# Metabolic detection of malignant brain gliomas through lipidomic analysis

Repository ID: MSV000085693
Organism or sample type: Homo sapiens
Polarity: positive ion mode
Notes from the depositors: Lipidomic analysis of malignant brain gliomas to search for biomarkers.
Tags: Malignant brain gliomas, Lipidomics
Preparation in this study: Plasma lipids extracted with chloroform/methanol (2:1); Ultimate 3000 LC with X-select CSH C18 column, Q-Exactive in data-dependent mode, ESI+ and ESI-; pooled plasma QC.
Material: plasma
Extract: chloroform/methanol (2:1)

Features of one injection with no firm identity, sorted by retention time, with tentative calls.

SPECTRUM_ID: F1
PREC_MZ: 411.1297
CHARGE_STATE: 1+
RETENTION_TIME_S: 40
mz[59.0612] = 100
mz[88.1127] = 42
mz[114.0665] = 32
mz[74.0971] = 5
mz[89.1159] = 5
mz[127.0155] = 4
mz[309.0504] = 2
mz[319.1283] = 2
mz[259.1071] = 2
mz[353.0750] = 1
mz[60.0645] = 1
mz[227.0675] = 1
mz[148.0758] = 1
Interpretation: Low-mass fragments fit 88.1127 C5H14N+, 74.0971 C4H12N+, 59.0612 C2H7N2+. Formula candidates: C20H19N4O6+, score 0.17.

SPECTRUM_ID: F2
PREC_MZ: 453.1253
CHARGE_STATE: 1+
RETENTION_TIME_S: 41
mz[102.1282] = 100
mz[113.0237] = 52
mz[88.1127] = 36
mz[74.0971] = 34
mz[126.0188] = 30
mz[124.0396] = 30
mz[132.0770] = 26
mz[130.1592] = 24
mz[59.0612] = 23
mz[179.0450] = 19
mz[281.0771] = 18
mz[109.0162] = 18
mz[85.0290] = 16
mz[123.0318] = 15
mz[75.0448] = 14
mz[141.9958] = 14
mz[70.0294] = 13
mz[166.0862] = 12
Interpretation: Low-mass fragments fit 130.1592 C8H20N+, 126.0188 C5H4NO3+, 113.0237 C5H5O3+, 102.1282 C6H16N+, 88.1127 C5H14N+, 85.0290 C4H5O2+, 75.0448 C3H7O2+, 74.0971 C4H12N+, 70.0294 C3H4NO+, 59.0612 C2H7N2+. Formula candidates: C18H21N4O10+, score 0.27.

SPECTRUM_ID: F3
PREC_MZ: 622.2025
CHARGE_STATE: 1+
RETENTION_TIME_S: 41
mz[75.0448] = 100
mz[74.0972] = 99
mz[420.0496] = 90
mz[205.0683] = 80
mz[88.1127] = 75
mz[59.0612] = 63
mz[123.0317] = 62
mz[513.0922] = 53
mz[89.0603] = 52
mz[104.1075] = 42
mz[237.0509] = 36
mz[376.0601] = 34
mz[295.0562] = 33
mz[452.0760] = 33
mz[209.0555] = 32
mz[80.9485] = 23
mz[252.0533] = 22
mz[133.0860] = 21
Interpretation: Low-mass fragments fit 104.1075 C5H14NO+, 89.0603 C4H9O2+, 88.1127 C5H14N+, 75.0448 C3H7O2+, 74.0972 C4H12N+, 59.0612 C2H7N2+. Often a marker: 104.1075 (choline), 89.0603 (polyethylene glycol unit); isomers are possible.

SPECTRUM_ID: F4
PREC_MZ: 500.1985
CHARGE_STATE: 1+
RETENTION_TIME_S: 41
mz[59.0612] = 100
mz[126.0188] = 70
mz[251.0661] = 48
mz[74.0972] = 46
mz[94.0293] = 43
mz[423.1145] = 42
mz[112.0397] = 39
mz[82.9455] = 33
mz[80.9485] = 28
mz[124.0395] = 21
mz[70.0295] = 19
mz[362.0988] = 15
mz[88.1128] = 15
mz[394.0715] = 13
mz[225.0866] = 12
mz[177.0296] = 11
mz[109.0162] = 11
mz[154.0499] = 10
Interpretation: Low-mass fragments fit 126.0188 C5H4NO3+, 112.0397 C5H6NO2+, 88.1128 C5H14N+, 74.0972 C4H12N+, 70.0295 C3H4NO+, 59.0612 C2H7N2+.

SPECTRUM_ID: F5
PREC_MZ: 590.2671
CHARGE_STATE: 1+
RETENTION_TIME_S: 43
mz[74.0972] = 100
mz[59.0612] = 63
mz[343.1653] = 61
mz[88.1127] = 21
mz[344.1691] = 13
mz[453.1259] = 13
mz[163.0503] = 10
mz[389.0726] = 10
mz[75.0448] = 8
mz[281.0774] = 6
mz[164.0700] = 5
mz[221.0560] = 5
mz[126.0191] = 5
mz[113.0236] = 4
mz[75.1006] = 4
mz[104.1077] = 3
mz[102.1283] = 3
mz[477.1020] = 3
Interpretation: Low-mass fragments fit 88.1127 C5H14N+, 75.0448 C3H7O2+, 74.0972 C4H12N+, 59.0612 C2H7N2+.

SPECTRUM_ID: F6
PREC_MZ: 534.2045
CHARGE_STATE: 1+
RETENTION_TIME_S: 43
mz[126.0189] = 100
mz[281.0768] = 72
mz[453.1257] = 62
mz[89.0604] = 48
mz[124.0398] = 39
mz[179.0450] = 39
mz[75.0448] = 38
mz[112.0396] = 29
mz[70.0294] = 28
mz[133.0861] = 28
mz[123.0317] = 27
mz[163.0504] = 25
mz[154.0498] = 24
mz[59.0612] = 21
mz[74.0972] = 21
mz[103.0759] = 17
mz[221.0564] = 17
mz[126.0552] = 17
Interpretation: Low-mass fragments fit 126.0189 C5H4NO3+, 112.0396 C5H6NO2+, 103.0759 C5H11O2+, 89.0604 C4H9O2+, 75.0448 C3H7O2+, 74.0972 C4H12N+, 70.0294 C3H4NO+, 59.0612 C2H7N2+. Often a marker: 89.0604 (polyethylene glycol unit); isomers are possible.

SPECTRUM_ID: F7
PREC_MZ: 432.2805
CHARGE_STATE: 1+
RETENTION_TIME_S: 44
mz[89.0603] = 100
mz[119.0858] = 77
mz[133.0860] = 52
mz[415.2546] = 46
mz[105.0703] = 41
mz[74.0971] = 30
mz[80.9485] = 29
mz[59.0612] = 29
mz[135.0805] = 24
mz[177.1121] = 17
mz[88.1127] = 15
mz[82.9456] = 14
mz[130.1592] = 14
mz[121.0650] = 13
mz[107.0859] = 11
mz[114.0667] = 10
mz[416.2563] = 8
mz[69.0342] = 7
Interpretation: Best ion formula, uncertain: C18H42NO10+. This spectrum alone may not be enough to confirm it.
Assigned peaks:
69.0342 = C4H5O+
89.0603 = C4H9O2+
105.0703 = C8H9+
107.0859 = C8H11+
119.0858 = C9H11+
121.0650 = C8H9O+
133.0860 = C6H13O3+
135.0805 = C9H11O+
177.1121 = C8H17O4+
415.2546 = C18H39O10+ (NH3 lost)

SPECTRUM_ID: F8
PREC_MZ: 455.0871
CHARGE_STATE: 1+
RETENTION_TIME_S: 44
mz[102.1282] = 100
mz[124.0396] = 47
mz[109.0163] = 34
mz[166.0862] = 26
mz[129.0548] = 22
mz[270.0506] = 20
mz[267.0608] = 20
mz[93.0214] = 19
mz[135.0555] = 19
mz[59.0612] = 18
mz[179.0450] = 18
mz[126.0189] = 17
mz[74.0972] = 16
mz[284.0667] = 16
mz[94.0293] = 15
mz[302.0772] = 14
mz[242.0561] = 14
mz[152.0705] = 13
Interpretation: Low-mass fragments fit 126.0189 C5H4NO3+, 102.1282 C6H16N+, 94.0293 C5H4NO+, 74.0972 C4H12N+, 59.0612 C2H7N2+. Formula candidates: C17H19N4O9S+, score 0.18.

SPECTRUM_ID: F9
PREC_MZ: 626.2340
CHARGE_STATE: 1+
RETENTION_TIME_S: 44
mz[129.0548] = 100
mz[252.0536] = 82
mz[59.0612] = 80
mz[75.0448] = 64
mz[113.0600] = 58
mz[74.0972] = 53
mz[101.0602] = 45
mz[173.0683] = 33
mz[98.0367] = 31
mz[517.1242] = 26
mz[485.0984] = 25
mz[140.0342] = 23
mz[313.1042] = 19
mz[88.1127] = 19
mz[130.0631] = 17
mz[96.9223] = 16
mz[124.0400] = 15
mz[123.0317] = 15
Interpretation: Low-mass fragments fit 140.0342 C6H6NO3+, 124.0400 C6H6NO2+, 88.1127 C5H14N+, 75.0448 C3H7O2+, 74.0972 C4H12N+, 59.0612 C2H7N2+.

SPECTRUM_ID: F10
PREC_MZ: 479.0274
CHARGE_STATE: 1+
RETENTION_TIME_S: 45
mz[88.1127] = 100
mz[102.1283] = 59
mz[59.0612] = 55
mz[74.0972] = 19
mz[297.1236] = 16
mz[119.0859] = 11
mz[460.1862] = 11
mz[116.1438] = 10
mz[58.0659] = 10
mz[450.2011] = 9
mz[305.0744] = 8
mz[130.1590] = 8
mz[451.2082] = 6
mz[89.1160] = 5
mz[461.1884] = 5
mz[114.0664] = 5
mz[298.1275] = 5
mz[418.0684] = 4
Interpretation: Low-mass fragments fit 130.1590 C8H20N+, 119.0859 C9H11+, 116.1438 C7H18N+, 102.1283 C6H16N+, 88.1127 C5H14N+, 74.0972 C4H12N+, 59.0612 C2H7N2+, 58.0659 C3H8N+.

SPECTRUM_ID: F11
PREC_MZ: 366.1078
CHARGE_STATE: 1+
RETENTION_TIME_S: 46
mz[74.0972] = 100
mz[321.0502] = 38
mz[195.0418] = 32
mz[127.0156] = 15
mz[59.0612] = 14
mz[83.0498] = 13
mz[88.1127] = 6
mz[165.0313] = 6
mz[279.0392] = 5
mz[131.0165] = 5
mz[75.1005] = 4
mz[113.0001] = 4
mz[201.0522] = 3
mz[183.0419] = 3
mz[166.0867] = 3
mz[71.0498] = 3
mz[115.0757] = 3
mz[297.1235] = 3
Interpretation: Mass differences fit C2H7N to 321.0502. Low-mass fragments fit 88.1127 C5H14N+, 83.0498 C5H7O+, 74.0972 C4H12N+, 59.0612 C2H7N2+.

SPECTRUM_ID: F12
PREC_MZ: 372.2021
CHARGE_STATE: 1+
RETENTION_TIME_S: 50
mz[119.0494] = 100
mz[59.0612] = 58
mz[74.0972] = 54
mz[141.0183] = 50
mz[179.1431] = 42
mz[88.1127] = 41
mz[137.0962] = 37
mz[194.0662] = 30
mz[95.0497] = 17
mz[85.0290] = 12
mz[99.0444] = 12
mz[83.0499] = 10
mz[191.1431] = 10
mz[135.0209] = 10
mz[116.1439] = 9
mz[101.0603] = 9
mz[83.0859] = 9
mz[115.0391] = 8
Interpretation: Best ion formula, uncertain: C18H30NO7+.
Assigned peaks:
83.0499 = C5H7O+
83.0859 = C6H11+
85.0290 = C4H5O2+
95.0497 = C6H7O+
99.0444 = C5H7O2+
101.0603 = C5H9O2+
115.0391 = C5H7O3+
119.0494 = C8H7O+
137.0962 = C9H13O+
141.0183 = C6H5O4+
179.1431 = C12H19O+
191.1431 = C13H19O+
194.0662 = C6H12NO6+

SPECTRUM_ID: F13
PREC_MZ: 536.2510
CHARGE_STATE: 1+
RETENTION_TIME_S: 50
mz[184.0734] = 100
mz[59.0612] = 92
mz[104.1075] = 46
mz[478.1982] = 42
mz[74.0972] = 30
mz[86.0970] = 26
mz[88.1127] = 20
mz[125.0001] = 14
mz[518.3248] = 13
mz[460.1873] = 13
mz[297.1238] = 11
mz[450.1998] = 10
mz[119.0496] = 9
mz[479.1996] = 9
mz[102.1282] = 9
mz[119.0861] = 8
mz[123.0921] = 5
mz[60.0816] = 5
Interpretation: Low-mass fragments fit 123.0921 C7H11N2+, 119.0861 C9H11+, 104.1075 C5H14NO+, 102.1282 C6H16N+, 88.1127 C5H14N+, 86.0970 C5H12N+, 74.0972 C4H12N+, 60.0816 C3H10N+, 59.0612 C2H7N2+. Often a marker: 104.1075 (choline); isomers are possible.

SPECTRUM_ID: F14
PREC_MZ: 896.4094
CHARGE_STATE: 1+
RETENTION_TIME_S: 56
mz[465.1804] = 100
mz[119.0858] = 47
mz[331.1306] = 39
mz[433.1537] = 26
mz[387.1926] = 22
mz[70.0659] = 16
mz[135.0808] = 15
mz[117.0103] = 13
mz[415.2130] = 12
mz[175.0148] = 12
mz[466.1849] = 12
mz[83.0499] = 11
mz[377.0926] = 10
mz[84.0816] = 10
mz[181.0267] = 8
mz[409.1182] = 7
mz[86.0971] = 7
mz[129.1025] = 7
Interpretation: Low-mass fragments fit 119.0858 C9H11+, 86.0971 C5H12N+, 84.0816 C5H10N+, 83.0499 C5H7O+, 70.0659 C4H8N+. Often a marker: 70.0659 (proline immonium); isomers are possible.

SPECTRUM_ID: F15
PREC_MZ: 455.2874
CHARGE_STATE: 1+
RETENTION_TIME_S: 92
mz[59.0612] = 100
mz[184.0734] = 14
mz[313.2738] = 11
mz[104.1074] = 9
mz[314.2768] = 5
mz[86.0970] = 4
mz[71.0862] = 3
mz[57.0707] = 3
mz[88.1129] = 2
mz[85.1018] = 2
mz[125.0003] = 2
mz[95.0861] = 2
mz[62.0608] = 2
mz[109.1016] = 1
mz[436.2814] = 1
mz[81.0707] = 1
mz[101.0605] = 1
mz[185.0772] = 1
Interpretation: Low-mass fragments fit 104.1074 C5H14NO+, 59.0612 C2H7N2+.

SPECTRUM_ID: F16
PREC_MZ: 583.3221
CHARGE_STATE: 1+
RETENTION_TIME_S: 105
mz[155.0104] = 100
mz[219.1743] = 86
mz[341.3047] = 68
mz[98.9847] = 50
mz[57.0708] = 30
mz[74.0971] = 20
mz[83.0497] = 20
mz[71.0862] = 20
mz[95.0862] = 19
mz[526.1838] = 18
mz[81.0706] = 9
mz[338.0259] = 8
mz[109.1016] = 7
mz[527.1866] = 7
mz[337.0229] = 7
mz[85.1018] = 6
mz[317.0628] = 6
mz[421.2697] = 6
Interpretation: Likely the lipid LPI 18:0 (C27H53O12P, [M+H-H2O]+).
Assigned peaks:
57.0708 = C4H9+
71.0862 = C5H11+
81.0706 = C6H9+
83.0497 = C5H7O+
85.1018 = C6H13+
95.0862 = C7H11+
98.9847 = H4O4P+
109.1016 = C8H13+
155.0104 = C3H8O5P+
219.1743 = C15H23O+
317.0628 = C9H18O10P+
341.3047 = C21H41O3+

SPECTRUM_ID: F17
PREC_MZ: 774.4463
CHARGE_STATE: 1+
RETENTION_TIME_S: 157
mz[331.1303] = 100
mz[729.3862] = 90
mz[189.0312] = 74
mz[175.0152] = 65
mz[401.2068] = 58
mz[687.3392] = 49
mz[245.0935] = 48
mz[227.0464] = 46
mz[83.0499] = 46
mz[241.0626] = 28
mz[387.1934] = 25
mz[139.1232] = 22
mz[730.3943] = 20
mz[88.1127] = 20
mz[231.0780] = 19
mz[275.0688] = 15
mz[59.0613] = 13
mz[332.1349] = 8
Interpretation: Low-mass fragments fit 139.1232 C8H15N2+, 88.1127 C5H14N+, 83.0499 C5H7O+, 59.0613 C2H7N2+.

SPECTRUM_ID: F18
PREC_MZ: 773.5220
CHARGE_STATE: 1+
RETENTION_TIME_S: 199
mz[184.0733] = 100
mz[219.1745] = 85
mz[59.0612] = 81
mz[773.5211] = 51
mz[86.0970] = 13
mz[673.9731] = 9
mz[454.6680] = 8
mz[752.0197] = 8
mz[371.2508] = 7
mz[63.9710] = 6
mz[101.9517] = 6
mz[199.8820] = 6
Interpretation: Low-mass fragments fit 86.0970 C5H12N+, 59.0612 C2H7N2+.

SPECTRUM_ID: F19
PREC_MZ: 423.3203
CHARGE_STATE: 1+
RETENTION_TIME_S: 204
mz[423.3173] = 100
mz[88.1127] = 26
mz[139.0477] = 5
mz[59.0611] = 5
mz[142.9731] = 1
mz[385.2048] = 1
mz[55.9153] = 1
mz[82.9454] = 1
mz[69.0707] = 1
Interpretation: Low-mass fragments fit 88.1127 C5H14N+, 59.0611 C2H7N2+. Formula candidates: C24H43N2O4+, score 0.35.

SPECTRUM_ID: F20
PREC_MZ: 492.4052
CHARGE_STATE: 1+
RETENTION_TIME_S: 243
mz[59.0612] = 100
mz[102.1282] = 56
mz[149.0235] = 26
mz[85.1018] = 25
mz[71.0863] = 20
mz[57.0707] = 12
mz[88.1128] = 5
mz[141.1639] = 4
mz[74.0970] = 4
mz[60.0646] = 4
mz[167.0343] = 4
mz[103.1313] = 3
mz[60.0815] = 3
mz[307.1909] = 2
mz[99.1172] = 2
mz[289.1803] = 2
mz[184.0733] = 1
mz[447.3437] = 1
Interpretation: Ion formula C30H54NO4+; adduct and structure open. Likely class: Benzene and substituted derivatives.
Assigned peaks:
57.0707 = C4H9+
71.0863 = C5H11+
85.1018 = C6H13+
141.1639 = C10H21+
149.0235 = C8H5O3+

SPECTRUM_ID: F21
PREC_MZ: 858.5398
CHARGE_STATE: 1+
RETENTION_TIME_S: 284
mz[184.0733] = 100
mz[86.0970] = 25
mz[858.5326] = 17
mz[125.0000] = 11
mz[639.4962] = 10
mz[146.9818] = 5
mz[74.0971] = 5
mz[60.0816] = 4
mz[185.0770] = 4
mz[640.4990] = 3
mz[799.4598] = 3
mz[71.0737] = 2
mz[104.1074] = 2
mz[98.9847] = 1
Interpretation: Low-mass fragments fit 86.0970 C5H12N+, 74.0971 C4H12N+.

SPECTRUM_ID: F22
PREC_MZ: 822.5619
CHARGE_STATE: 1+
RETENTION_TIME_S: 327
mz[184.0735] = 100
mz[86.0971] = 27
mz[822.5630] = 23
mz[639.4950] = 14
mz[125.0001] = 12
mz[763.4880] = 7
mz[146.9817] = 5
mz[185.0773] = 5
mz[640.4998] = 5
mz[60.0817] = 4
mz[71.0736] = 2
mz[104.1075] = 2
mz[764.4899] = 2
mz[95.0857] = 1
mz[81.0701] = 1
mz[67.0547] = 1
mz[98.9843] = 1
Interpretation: Best ion formula, uncertain: C44H82NNaO9P+. Likely class: Glycerophospholipids. Another ion of the same compound would help confirm this.
Assigned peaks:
86.0971 = C5H12N+
146.9817 = C2H5NaO4P+
763.4880 = C41H73NaO9P+ (C3H9N lost)
822.5630 = C44H82NNaO9P+ precursor

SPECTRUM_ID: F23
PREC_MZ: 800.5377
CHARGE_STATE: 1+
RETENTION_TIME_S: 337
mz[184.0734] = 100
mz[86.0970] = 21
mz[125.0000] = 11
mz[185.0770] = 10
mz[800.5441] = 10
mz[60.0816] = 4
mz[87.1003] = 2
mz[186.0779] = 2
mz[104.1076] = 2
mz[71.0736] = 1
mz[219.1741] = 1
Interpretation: C43H79NO10P+; most likely C43H78NO10P as [M+H]+. No structure assigned. Likely class: Glycerophospholipids.
Assigned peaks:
86.0970 = C5H12N+
125.0000 = C2H6O4P+
800.5441 = C43H79NO10P+ precursor

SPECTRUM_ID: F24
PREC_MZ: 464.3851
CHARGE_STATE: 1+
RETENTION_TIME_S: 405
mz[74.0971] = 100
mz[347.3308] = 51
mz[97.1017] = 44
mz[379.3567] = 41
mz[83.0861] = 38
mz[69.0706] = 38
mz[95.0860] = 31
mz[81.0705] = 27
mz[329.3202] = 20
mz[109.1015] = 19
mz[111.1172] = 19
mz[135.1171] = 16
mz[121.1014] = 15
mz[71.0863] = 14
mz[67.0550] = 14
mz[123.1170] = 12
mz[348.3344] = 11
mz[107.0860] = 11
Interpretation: Low-mass fragments fit 135.1171 C10H15+, 123.1170 C9H15+, 121.1014 C9H13+, 111.1172 C8H15+, 109.1015 C8H13+, 107.0860 C8H11+, 97.1017 C7H13+, 95.0860 C7H11+, 83.0861 C6H11+, 81.0705 C6H9+, 74.0971 C4H12N+, 71.0863 C5H11+, 69.0706 C5H9+, 67.0550 C5H7+. Formula candidates: C27H50N3O3+, score 0.24; C32H50NO+, score 0.19.

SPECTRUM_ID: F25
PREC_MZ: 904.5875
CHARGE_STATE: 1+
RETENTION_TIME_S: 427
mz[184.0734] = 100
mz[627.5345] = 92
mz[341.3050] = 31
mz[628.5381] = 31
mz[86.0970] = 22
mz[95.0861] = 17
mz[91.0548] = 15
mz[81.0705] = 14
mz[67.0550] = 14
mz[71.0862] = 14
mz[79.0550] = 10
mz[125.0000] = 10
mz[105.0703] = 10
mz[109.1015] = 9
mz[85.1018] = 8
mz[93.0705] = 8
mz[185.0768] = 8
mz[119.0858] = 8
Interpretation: Best ion formula, uncertain: C47H87NO13P+. Another ion of the same compound would help confirm this.
Assigned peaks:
67.0550 = C5H7+
71.0862 = C5H11+
79.0550 = C6H7+
81.0705 = C6H9+
85.1018 = C6H13+
91.0548 = C7H7+
93.0705 = C7H9+
95.0861 = C7H11+
105.0703 = C8H9+
109.1015 = C8H13+
119.0858 = C9H11+
125.0000 = C2H6O4P+
341.3050 = C21H41O3+
627.5345 = C41H71O4+
